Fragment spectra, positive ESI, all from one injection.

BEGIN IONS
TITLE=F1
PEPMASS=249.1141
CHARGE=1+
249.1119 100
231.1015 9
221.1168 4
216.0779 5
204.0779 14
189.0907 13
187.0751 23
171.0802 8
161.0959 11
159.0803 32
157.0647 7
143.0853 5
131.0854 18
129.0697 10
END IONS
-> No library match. Formula: undetermined. Fragments with one fitting formula: 143.0853 C11H11+, 131.0854 C10H11+, 129.0697 C10H9+. Retention time: 2.8 min.

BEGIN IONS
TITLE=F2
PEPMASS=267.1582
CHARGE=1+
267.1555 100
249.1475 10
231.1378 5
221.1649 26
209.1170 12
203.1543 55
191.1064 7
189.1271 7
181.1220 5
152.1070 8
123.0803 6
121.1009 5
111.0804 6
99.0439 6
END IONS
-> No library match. Formula: undetermined. Losses from the precursor: H2O to 249.1475. Fragments with one fitting formula: 123.0803 C8H11O+, 121.1009 C9H13+, 111.0804 C7H11O+, 99.0439 C5H7O2+. Retention time: 2.8 min.

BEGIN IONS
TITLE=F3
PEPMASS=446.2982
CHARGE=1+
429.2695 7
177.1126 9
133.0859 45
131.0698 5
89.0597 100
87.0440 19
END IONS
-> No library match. Formula: undetermined. Fragments with one fitting formula: 133.0859 C6H13O3+, 89.0597 C4H9O2+, 87.0440 C4H7O2+. Possible markers: 133.0859 (polyethylene glycol unit), 89.0597 (polyethylene glycol unit). Retention time: 2.8 min.

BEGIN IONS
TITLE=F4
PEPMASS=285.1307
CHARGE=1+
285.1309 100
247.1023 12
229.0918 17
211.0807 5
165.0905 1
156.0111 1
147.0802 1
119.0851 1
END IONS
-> Best ion formula, uncertain: C12H22NaO6+. This ion alone may not settle the call. Retention time: 3.0 min.

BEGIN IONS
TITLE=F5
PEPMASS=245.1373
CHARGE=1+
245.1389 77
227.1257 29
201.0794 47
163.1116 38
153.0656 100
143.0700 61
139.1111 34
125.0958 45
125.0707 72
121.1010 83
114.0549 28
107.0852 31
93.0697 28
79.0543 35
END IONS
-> Best ion formula, uncertain: C12H21O5+. Estimated probability 0.51. Retention time: 3.2 min.
Peaks: 79.0543 C6H7+; 93.0697 C7H9+; 107.0852 C8H11+; 121.1010 C9H13+; 125.0958 C8H13O+; 139.1111 C9H15O+; 143.0700 C7H11O3+; 163.1116 C11H15O+; 245.1389 precursor

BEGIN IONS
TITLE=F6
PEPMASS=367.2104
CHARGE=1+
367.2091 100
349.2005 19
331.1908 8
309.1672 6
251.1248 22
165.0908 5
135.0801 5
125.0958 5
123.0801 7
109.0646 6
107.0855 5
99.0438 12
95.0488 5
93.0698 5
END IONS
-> Reads as magnesium adduct ion (MgC16H36O5Cl+). Estimated probability 0.67. Retention time: 3.4 min.

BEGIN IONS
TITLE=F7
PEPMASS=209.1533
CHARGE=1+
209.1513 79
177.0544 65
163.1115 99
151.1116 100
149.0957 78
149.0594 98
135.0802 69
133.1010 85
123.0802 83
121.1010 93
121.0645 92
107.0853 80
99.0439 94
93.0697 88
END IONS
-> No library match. Formula: undetermined. Losses from the precursor: C2H6O to 163.1115. Fragments with one fitting formula: 163.1115 C11H15O+, 151.1116 C10H15O+, 149.0957 C10H13O+, 135.0802 C9H11O+, 133.1010 C10H13+, 123.0802 C8H11O+, 121.1010 C9H13+, 121.0645 C8H9O+, 107.0853 C8H11+, 99.0439 C5H7O2+, 93.0697 C7H9+. Retention time: 3.6 min.

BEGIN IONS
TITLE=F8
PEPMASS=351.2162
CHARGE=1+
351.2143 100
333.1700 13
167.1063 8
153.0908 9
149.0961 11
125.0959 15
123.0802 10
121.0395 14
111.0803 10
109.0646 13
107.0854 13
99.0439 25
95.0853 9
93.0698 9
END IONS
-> Likely formula C20H30O5 ([M+H]+, ion C20H31O5+). Estimated probability 0.72. Retention time: 3.6 min.
Peaks: 93.0698 C7H9+; 95.0853 C7H11+; 99.0439 C5H7O2+; 107.0854 C8H11+; 109.0646 C7H9O+; 111.0803 C7H11O+; 123.0802 C8H11O+; 125.0959 C8H13O+; 149.0961 C10H13O+; 153.0908 C9H13O2+; 167.1063 C10H15O2+; 351.2143 precursor

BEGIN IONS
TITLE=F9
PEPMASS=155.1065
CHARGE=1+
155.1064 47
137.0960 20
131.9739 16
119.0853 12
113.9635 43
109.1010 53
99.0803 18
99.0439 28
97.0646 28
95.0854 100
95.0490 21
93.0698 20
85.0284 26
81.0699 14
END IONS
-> Likely formula C9H14O2 ([M+H]+, ion C9H15O2+). Estimated probability 0.85. Retention time: 3.6 min.
Possible structures for C9H14O2 [M+H]+ (probability): 4-Oxo-2-nonenal, CCCCCC(=O)C=CC=O: 0.08; 5-pentyl-3H-furan-2-one, CCCCCC1=CCC(=O)O1: 0.08; 2-propan-2-ylcyclohexane-1,4-dione, CC(C)C1CC(=O)CCC1=O: 0.03; something else: 0.81
Peaks: 81.0699 C6H9+; 85.0284 C4H5O2+; 93.0698 C7H9+; 95.0490 C6H7O+; 95.0854 C7H11+; 97.0646 C6H9O+; 99.0439 C5H7O2+; 99.0803 C6H11O+; 109.1010 C8H13+; 119.0853 C9H11+; 137.0960 C9H13O+; 155.1064 precursor

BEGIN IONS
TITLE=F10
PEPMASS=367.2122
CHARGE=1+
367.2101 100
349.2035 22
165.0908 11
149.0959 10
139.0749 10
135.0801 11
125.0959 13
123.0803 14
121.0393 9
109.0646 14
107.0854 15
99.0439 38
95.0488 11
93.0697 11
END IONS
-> Likely formula C20H30O6 ([M+H]+, ion C20H31O6+). Estimated probability 0.81. Retention time: 3.6 min.
Peaks: 93.0697 C7H9+; 95.0488 C6H7O+; 99.0439 C5H7O2+; 107.0854 C8H11+; 109.0646 C7H9O+; 123.0803 C8H11O+; 125.0959 C8H13O+; 135.0801 C9H11O+; 139.0749 C8H11O2+; 149.0959 C10H13O+; 165.0908 C10H13O2+; 367.2101 precursor

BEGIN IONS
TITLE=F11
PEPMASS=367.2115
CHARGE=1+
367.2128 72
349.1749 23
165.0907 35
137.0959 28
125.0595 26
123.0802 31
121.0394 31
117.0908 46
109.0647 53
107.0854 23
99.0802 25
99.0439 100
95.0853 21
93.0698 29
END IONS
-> Best ion formula, uncertain: C20H31O6+. This scan alone may not settle the call. Estimated probability 0.88. Retention time: 3.7 min.
Peaks: 93.0698 C7H9+; 95.0853 C7H11+; 99.0439 C5H7O2+; 99.0802 C6H11O+; 107.0854 C8H11+; 109.0647 C7H9O+; 117.0908 C6H13O2+; 123.0802 C8H11O+; 125.0595 C7H9O2+; 137.0959 C9H13O+; 165.0907 C10H13O2+; 367.2128 precursor

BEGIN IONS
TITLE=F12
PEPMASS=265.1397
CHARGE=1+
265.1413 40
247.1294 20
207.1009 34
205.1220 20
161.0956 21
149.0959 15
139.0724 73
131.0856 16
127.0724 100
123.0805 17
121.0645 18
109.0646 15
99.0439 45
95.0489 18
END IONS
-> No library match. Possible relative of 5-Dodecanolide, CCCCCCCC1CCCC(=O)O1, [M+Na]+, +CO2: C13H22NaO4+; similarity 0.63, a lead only. Formula: undetermined. Losses from the precursor: H2O to 247.1294. Fragments with one fitting formula: 123.0805 C8H11O+, 109.0646 C7H9O+, 99.0439 C5H7O2+, 95.0489 C6H7O+. Retention time: 3.7 min.

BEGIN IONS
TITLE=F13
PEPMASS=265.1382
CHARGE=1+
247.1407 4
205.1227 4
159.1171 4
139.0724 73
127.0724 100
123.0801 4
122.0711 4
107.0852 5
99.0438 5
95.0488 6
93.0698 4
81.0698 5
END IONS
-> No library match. Formula: undetermined. Fragments with one fitting formula: 107.0852 C8H11+, 95.0488 C6H7O+. Retention time: 3.9 min.

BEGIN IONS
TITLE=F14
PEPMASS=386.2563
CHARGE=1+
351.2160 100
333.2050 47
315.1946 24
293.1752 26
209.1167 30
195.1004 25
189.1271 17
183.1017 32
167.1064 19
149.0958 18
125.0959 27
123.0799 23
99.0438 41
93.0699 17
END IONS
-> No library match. Formula: undetermined. Fragments with one fitting formula: 149.0958 C10H13O+, 125.0959 C8H13O+, 123.0799 C8H11O+, 99.0438 C5H7O2+, 93.0699 C7H9+. Retention time: 4.0 min.

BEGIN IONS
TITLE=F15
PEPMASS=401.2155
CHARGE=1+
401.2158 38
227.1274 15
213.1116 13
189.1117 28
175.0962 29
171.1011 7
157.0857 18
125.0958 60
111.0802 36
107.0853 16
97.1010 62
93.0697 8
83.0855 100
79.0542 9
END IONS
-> Best ion formula, uncertain: C20H33O8+. Estimated probability 0.70. Retention time: 4.1 min.
Peaks: 79.0542 C6H7+; 83.0855 C6H11+; 93.0697 C7H9+; 97.1010 C7H13+; 107.0853 C8H11+; 111.0802 C7H11O+; 125.0958 C8H13O+; 157.0857 C8H13O3+; 171.1011 C9H15O3+; 175.0962 C8H15O4+; 189.1117 C9H17O4+; 213.1116 C11H17O4+; 227.1274 C12H19O4+; 401.2158 precursor

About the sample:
Organism listed for the study: Homo sapiens
MS platform: Q Exactive
Sample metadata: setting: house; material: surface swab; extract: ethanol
Dataset: Homechem LCMS data
Accession: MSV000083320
